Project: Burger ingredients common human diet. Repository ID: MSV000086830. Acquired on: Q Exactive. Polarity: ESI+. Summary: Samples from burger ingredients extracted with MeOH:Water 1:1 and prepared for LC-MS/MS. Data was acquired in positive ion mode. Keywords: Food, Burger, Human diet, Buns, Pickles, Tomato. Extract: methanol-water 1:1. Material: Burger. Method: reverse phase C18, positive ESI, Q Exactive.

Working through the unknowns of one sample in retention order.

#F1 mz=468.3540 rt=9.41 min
dominant (>50%)	157.1225 [C9H17O2+], 57.0341 [C3H5O+]
major (20-50%)	115.0755 [C6H11O2+], 59.0497 [C3H7O+]
minor (5-20%)	355.2629, 99.0805 [C6H11O+], 81.0702 [C6H9+]
trace (<5%)	451.3307, 117.0914 [C6H13O2+], 103.0757 [C5H11O2+]
ID: C23H50NO8+; most likely C23H46O8 as [M+NH4]+. No structure assigned. Likely class: Organooxygen compounds.

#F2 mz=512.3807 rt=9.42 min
dominant (>50%)	340.2850, 57.0340 [C3H5O+]
major (20-50%)	322.2746, 184.0735 [C9H12O4+•], 157.1225 [C9H17O2+], 104.1071
minor (5-20%)	115.0753 [C6H11O2+], 99.0806 [C6H11O+], 89.0599 [C4H9O2+], 59.0497 [C3H7O+]
ID: Best ion formula, uncertain: C25H54NO9+. Likely class: Organooxygen compounds. This scan alone may not settle the call.

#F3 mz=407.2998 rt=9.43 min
dominant (>50%)	57.0341 [C3H5O+]
major (20-50%)	157.1226 [C9H17O2+], 59.0497 [C3H7O+]
minor (5-20%)	115.0754 [C6H11O2+], 99.0805 [C6H11O+], 97.0651 [C6H9O+], 81.0700 [C6H9+]
trace (<5%)	245.0469, 117.0913 [C6H13O2+], 101.0964 [C6H13O+]
ID: Tentatively C=CCOCC(C)OCC(C)OCC(C)OCC(C)OCC(C)OCC(C)O (C21H42O7, [M+H]+). Likely class: Organooxygen compounds.
Chance of each structure for C21H42O7 [M+H]+: C=CCOCC(C)OCC(C)OCC(C)OCC(C)OCC(C)OCC(C)O, p=0.54 | not listed, p=0.46
